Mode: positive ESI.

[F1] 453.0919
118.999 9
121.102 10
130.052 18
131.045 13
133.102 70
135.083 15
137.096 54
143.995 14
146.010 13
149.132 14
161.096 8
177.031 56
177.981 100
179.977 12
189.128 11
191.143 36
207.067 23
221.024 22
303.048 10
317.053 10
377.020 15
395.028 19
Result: Fragments with one fitting formula: 149.132 C11H17+, 133.102 C10H13+. Retention 4.2 min.

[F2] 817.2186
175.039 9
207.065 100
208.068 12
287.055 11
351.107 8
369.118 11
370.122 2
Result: [M+H]+ of C38H40O20; a weak lead is COc1cc(C=CC(=O)OC2C(OC3C(CO)OC(Oc4c(-c5ccc(O)cc5)oc5cc(O)cc(O)c5c4=O)C(O)C3O)OC(CO)C(O)C2O)cc(OC)c1O or something close to it. Likely class: Flavonoids. Retention 4.2 min.
Structure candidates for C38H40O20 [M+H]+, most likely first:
- 0.24 COc1cc(C=CC(=O)OC2C(OC3C(Oc4c(-c5ccc(O)cc5)oc5cc(O)cc(O)c5c4=O)OC(CO)C(O)C3O)OC(CO)C(O)C2O)cc(OC)c1O
- 0.11 COc1cc(C=CC(=O)OCC2OC(Oc3c(-c4ccc(O)cc4)oc4cc(OC5OC(CO)C(O)C(O)C5O)cc(O)c4c3=O)C(O)C(O)C2O)cc(OC)c1O
- 0.06 COc1cc(C=CC(=O)OC2C(Oc3c(-c4ccc(OC5OC(CO)C(O)C(O)C5O)cc4)oc4cc(O)cc(O)c4c3=O)OC(CO)C(O)C2O)cc(OC)c1O
- 0.05 COc1cc(C=CC(=O)OC2C(OC3C(CO)OC(Oc4c(-c5ccc(O)cc5)oc5cc(O)cc(O)c5c4=O)C(O)C3O)OC(CO)C(O)C2O)cc(OC)c1O
- 0.54 none of these
Peak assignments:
- 175.039 C10H7O3+
- 207.065 C11H11O4+
- 287.055 C15H11O6+
- 351.107 C17H19O8+
- 369.118 C17H21O9+

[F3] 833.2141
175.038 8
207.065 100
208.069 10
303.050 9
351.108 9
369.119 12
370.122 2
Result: [M+H]+ of C38H40O21; a weak lead is Quercetin 3-(6'''-sinapylglucosyl)(1->2)-galactoside, COc1cc(C=CC(=O)OCC2OC(OC3C(Oc4c(-c5ccc(O)c(O)c5)oc5cc(O)cc(O)c5c4=O)OC(CO)C(O)C3O)C(O)C(O)C2O)cc(OC)c1O or something close to it. Likely class: Flavonoids. Retention 4.2 min.
Structure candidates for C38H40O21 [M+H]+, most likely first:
- 0.22 Quercetin 3-(6'''-sinapylglucosyl)(1->2)-galactoside, COc1cc(C=CC(=O)OCC2OC(OC3C(Oc4c(-c5ccc(O)c(O)c5)oc5cc(O)cc(O)c5c4=O)OC(CO)C(O)C3O)C(O)C(O)C2O)cc(OC)c1O
- 0.04 COc1cc(C=CC(=O)OC2C(OC3C(Oc4c(-c5ccc(O)c(O)c5)oc5cc(O)cc(O)c5c4=O)OC(CO)C(O)C3O)OC(CO)C(O)C2O)cc(OC)c1O (in silico)
- 0.04 COc1cc(C=CC(=O)OCC2OC(Oc3c(-c4ccc(O)c(O)c4)oc4cc(O)cc(O)c4c3=O)C(OC3OC(CO)C(O)C(O)C3O)C(O)C2O)cc(OC)c1O (in silico)
- 0.70 none of these
Peak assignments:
- 175.038 C10H7O3+
- 207.065 C11H11O4+
- 303.050 C15H11O7+
- 351.108 C17H19O8+
- 369.119 C17H21O9+

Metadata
Source given for the study: food metagenome
Acquired on: maXis
Preparation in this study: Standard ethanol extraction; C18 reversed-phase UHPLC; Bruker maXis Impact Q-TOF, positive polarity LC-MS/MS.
Material: arugula
Method: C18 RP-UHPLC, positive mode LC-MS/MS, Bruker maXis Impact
Extract: ethanol
Title: GFOP - Food - Plate2 fruit vegetable
Tags: Global FoodOmics, GFOP, Food, fruit, vegetable, microbiome
